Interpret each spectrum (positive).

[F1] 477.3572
mz=187.1468; int=14.1 | mz=215.1426; int=18.4 | mz=405.3170; int=24.9; label=C29H41O+ loss of H8O4 | mz=411.3257; int=22.1 | mz=423.3283; int=49.1; label=C29H43O2+ loss of 3 H2O | mz=424.3352; int=15.7; label=C29H44O2+• |
mz=441.3380; int=100.0; label=C29H45O3+ loss of 2 H2O | mz=442.3387; int=25.6 | mz=459.3511; int=33.4; label=C29H47O4+ loss of H2O | mz=477.3561; int=16.3; label=C29H49O5+ precursor
Annotation: Ion formula probably C29H49O5+. Confidence 0.88. Elutes at 280 s.

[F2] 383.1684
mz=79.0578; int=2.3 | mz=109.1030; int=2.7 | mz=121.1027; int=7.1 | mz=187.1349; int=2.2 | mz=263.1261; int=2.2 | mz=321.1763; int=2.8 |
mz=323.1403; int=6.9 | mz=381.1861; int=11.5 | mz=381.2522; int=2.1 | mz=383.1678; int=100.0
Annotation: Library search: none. No formula scored well. Fragments with one fitting formula: 121.1027 C9H13+, 109.1030 C8H13+. Elutes at 281 s.

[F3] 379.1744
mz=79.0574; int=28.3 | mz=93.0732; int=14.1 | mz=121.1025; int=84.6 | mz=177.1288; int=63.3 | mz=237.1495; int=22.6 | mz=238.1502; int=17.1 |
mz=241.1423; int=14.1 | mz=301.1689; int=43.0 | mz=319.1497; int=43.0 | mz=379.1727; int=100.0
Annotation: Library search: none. No formula scored well. Fragments with one fitting formula: 121.1025 C9H13+. Elutes at 282 s.

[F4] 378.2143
mz=79.0573; int=20.4 | mz=93.0714; int=14.2; label=C7H9+ | mz=94.0744; int=8.1 | mz=121.1028; int=100.0; label=C9H13+ | mz=122.1095; int=8.8 | mz=161.1333; int=8.8; label=C12H17+ |
mz=237.1505; int=13.0; label=C14H21O3+ | mz=301.1658; int=63.4; label=C15H25O6+ loss of C2H7NO2 | mz=302.1689; int=15.6 | mz=319.1516; int=31.4
Annotation: Ion C17H32NO8+, likely [M+NH4]+ of C17H28O8; structure open. Class: Carboxylic acids and derivatives. This scan alone may not settle the call. Confidence 0.91. Elutes at 282 s.
Ranked candidates for C17H28O8 [M+NH4]+: [5-acetyloxy-3,3-bis(2-acetyloxyethyl)pentyl] acetate, CC(=O)OCCC(CCOC(C)=O)(CCOC(C)=O)CCOC(C)=O: 0.13; 4,6,8-triacetyloxynonan-2-yl acetate, CC(=O)OC(C)CC(CC(CC(C)OC(C)=O)OC(C)=O)OC(C)=O: 0.10; [(2R,3R,4R,5S)-3,4,5-triacetyloxynonan-2-yl] acetate, CCCCC(OC(C)=O)C(OC(C)=O)C(OC(C)=O)C(C)OC(C)=O: 0.05; something else: 0.72

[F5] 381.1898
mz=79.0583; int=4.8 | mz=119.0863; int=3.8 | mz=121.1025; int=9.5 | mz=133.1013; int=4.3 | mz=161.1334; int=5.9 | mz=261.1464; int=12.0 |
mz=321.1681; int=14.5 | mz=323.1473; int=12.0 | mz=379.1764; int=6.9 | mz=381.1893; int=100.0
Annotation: Ion formula probably C18H30NaO7+. Elutes at 284 s.

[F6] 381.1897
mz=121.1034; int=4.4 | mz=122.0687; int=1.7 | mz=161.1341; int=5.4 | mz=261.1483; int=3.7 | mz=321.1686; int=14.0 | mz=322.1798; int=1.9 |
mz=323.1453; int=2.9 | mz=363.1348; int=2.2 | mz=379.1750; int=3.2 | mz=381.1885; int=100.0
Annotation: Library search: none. No formula scored well. Fragments with one fitting formula: 161.1341 C12H17+. Elutes at 285 s.

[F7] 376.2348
mz=85.0658; int=20.0; label=C5H9O+ | mz=121.1020; int=60.5; label=C9H13+ | mz=133.1052; int=21.3 | mz=160.1210; int=18.4 | mz=161.1341; int=72.7; label=C12H17+ | mz=179.1446; int=57.4; label=C12H19O+ |
mz=181.1263; int=17.7 | mz=237.1468; int=18.4 | mz=239.1642; int=100.0 | mz=299.1873; int=78.2; label=C16H27O5+ loss of C2H7NO2
Annotation: Ion C18H34NO7+, likely [M+NH4]+ of C18H30O7; structure open. This scan alone may not settle the call. Confidence 0.86. Elutes at 286 s.

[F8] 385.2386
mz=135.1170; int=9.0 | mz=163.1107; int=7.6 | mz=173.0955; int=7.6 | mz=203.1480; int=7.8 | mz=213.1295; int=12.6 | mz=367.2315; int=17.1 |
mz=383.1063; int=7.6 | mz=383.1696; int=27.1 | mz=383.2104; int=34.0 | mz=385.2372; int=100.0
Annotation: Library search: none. No formula scored well. Mass differences fit H2O to 367.2315. Elutes at 289 s.

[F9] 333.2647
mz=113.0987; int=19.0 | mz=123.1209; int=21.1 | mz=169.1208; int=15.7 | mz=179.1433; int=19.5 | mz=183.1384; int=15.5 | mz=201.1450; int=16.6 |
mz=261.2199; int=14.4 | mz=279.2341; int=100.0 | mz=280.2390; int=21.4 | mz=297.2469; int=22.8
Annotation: Ion formula probably C18H37O5+. Elutes at 292 s.

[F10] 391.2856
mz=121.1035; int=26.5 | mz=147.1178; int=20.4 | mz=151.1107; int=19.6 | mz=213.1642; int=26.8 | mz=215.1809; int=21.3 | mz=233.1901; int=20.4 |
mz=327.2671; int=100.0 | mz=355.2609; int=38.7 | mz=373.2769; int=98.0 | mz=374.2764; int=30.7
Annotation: The ion is C24H39O4+. Elutes at 294 s.

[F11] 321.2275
mz=161.0612; int=4.1 | mz=171.1398; int=100.0; label=C10H19O2+ (*CCOC(=O)CCCCCCC) | mz=172.1432; int=15.8
Annotation: [M+H]+ of C16H32O6, probably 2-[2-[2-(2-hydroxyethoxy)ethoxy]ethoxy]ethyl octanoate, CCCCCCCC(=O)OCCOCCOCCOCCO. Class: Fatty Acyls. This scan alone may not settle the call. Confidence 0.74. Elutes at 297 s.
Ranked candidates for C16H32O6 [M+H]+: 2-[2-[2-(2-hydroxyethoxy)ethoxy]ethoxy]ethyl octanoate, CCCCCCCC(=O)OCCOCCOCCOCCO: 0.74; something else: 0.26

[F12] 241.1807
mz=121.1052; int=2.5 | mz=135.1122; int=2.7 | mz=141.1296; int=17.0 | mz=142.1368; int=2.5 | mz=163.1485; int=4.6; label=C12H19+ loss of C2H6O3 | mz=181.1602; int=17.7; label=C12H21O+ loss of C2H4O2 |
mz=195.1768; int=3.1; label=C13H23O+ loss of CH2O2 | mz=199.1661; int=4.1 | mz=223.1712; int=2.8; label=C14H23O2+ loss of H2O | mz=241.1810; int=100.0; label=C14H25O3+ precursor
Annotation: Ion formula probably C14H25O3+. Confidence 0.84. Elutes at 298 s.

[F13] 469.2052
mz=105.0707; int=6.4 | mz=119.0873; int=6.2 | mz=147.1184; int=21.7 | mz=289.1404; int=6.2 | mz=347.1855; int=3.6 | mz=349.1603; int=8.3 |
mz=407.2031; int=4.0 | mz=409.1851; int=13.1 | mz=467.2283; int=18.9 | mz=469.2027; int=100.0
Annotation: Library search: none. No formula scored well. Mass differences fit C2H4O2 to 409.1851. Fragments with one fitting formula: 147.1184 C11H15+, 119.0873 C9H11+, 105.0707 C8H9+. Elutes at 298 s.

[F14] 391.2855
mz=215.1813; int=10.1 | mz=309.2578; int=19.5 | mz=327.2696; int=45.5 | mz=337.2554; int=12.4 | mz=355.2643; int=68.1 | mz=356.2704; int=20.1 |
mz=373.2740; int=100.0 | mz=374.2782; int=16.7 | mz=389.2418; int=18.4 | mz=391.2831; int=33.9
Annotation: [M+H]+ of C24H38O4; best candidate, uncertain: 12-Ketolithocholic acid, CC(CCC(=O)O)C1CCC2C3CCC4CC(O)CCC4(C)C3CC(=O)C12C. Elutes at 299 s.

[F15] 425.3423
mz=171.1391; int=100.0; label=C10H19O2+ | mz=172.1420; int=8.4 | mz=409.2798; int=13.9 | mz=425.3415; int=4.1; label=C29H45O2+ precursor
Annotation: Ion formula probably C29H45O2+. This scan alone may not settle the call. Confidence 0.87. Elutes at 299 s.

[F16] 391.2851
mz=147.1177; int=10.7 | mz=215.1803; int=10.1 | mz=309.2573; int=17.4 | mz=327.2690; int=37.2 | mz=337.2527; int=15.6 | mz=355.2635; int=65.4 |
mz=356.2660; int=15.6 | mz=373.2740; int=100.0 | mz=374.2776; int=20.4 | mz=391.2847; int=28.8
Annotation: The ion is C24H39O4+. This scan alone may not settle the call. Elutes at 299 s.

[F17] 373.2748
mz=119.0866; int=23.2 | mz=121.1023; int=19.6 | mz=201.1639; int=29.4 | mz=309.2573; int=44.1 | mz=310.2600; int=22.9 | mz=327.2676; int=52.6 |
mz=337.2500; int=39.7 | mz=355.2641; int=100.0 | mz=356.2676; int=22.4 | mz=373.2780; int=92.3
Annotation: The ion is C24H37O3+. Elutes at 299 s.

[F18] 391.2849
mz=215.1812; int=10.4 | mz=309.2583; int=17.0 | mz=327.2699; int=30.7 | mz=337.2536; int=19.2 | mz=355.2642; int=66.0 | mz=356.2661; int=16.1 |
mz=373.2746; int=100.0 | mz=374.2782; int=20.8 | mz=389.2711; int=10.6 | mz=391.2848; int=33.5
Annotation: The ion is C24H39O4+. Elutes at 300 s.

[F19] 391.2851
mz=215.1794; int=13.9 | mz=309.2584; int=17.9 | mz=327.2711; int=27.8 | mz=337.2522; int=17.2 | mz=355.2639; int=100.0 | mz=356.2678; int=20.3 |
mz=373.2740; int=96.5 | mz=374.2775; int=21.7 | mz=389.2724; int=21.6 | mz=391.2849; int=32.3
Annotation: The ion is C24H39O4+. This scan alone may not settle the call. Elutes at 301 s.

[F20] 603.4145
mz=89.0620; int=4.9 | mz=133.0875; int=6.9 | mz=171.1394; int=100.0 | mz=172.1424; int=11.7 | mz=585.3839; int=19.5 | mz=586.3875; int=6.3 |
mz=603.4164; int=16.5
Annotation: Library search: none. Tentative formulas, best first: C33H55N4O6+ (score 0.12, explains 76%). Elutes at 304 s.

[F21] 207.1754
mz=81.0724; int=4.1 | mz=95.0869; int=4.1; label=C7H11+ | mz=109.1036; int=7.6 | mz=119.0886; int=4.8 | mz=123.1176; int=5.8; label=C9H15+ loss of C5H8O | mz=133.1024; int=4.9 |
mz=147.1184; int=4.3; label=C11H15+ loss of C3H8O | mz=163.1484; int=4.5 | mz=189.1652; int=37.5; label=C14H21+ loss of H2O | mz=207.1747; int=100.0; label=C14H23O+ precursor
Annotation: The ion is C14H23O+. This scan alone may not settle the call. Confidence 0.97. Elutes at 305 s.

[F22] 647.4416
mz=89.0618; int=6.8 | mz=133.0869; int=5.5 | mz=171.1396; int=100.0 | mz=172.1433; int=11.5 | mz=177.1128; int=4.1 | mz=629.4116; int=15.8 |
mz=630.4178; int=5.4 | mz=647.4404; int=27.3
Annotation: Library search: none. Tentative formulas, best first: C40H59N2O5+ (score 0.14, explains 77%). Fragments with one fitting formula: 171.1396 C10H19O2+. Elutes at 305 s.

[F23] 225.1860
mz=83.0879; int=21.2 | mz=95.0864; int=25.6; label=C7H11+ | mz=97.1028; int=33.1; label=C7H13+ | mz=109.1023; int=27.5; label=C8H13+ | mz=133.1016; int=22.3 | mz=137.0972; int=20.6; label=C9H13O+ loss of C5H12O |
mz=147.1180; int=18.2; label=C11H15+ loss of C3H10O2 | mz=165.1648; int=29.9; label=C12H21+ loss of C2H4O2 | mz=189.1649; int=96.0; label=C14H21+ loss of 2 H2O | mz=207.1749; int=100.0
Annotation: Ion C14H25O2+, likely [M+H]+ of C14H24O2; structure open. Confidence 0.81. Elutes at 306 s.

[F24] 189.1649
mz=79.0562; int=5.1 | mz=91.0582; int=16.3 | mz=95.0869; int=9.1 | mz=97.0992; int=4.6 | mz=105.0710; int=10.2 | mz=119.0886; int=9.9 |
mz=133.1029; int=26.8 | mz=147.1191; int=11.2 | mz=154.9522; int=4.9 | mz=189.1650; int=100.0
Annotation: The ion is C14H21+. This scan alone may not settle the call. Elutes at 306 s.

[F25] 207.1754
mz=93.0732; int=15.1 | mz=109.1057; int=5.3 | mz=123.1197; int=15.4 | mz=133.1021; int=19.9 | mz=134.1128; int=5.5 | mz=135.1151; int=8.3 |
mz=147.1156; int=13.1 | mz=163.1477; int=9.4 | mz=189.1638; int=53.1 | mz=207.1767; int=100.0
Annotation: Ion C14H23O+, likely [M+H]+ of C14H22O; structure open. Elutes at 307 s.

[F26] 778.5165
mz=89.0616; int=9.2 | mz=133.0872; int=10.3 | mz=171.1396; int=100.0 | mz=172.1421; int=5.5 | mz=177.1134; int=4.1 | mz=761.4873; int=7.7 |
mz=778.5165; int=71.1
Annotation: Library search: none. No formula scored well. Fragments with one fitting formula: 171.1396 C10H19O2+. Elutes at 308 s.

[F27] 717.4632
mz=89.0616; int=8.8 | mz=133.0877; int=15.4 | mz=171.1390; int=100.0; label=C10H19O2+ | mz=172.1407; int=11.4 | mz=177.1134; int=7.7; label=C8H17O4+ | mz=221.1389; int=4.6 |
mz=303.2155; int=6.2 | mz=714.3133; int=4.5 | mz=717.4636; int=18.2; label=C34H69O15+ precursor
Annotation: Ion formula probably C34H69O15+. This scan alone may not settle the call. Confidence 0.81. Elutes at 308 s.
Ranked candidates for C34H68O15 [M+H]+: CCCCC(CC)C(=O)OCCOCCOCCOCCOCCOCCOCCOCCOCCOCCOCCOCCOCCO: 0.10; CCCCCCCC(=O)OCCOCCOCCOCCOCCOCCOCCOCCOCCOCCOCCOCCOCCO: 0.09; something else: 0.81

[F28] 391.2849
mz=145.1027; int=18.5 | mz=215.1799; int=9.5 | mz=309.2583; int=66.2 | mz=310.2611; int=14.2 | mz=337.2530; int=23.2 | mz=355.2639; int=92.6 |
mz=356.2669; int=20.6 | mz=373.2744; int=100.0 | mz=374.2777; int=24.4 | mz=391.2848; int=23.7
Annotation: The ion is C24H39O4+. This scan alone may not settle the call. Elutes at 309 s.

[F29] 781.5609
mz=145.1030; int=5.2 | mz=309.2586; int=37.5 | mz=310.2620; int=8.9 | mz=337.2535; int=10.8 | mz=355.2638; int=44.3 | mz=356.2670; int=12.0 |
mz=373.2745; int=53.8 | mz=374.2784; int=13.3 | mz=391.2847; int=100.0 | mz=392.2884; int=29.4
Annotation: The ion is C48H77O8+. This scan alone may not settle the call. Elutes at 309 s.

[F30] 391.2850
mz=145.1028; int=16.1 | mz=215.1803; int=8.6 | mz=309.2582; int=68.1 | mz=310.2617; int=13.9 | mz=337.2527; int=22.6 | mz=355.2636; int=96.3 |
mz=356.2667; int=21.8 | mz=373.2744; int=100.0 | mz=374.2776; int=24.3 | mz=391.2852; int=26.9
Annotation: The ion is C24H39O4+. This scan alone may not settle the call. Elutes at 310 s.

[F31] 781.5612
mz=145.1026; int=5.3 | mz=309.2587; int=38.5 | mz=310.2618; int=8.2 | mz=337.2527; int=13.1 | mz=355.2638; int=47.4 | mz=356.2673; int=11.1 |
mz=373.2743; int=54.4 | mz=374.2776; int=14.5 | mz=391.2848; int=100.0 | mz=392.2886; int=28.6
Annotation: The ion is C48H77O8+. This scan alone may not settle the call. Elutes at 310 s.

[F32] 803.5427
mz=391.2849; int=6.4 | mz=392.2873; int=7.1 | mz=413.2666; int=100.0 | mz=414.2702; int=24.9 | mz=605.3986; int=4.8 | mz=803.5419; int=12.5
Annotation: The ion is C48H76NaO8+. This scan alone may not settle the call. Elutes at 310 s.

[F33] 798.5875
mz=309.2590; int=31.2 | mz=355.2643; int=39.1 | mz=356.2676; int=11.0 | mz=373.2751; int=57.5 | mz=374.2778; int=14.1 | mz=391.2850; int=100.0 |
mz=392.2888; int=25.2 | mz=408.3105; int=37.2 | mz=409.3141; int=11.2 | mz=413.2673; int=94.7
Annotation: Ion formula probably C48H80NO8+. Another ion of the same compound would help confirm this. Elutes at 311 s.

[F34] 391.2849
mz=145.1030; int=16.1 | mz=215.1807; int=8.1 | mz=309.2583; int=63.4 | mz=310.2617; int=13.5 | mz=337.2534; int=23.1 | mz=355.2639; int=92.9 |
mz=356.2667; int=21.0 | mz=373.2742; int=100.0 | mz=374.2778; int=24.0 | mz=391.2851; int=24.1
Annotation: The ion is C24H39O4+. This scan alone may not settle the call. Elutes at 311 s.

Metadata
Organism or sample type: Homo sapiens
Instrument: maXis impact HD
Study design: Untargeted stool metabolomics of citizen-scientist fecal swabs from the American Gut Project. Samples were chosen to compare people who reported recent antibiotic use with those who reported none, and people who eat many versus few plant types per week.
Material: stool (fecal swab)
Extract: 90% ethanol-water
Method: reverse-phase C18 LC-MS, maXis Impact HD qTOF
Project: American Gut Phase 1 - Metabolomics
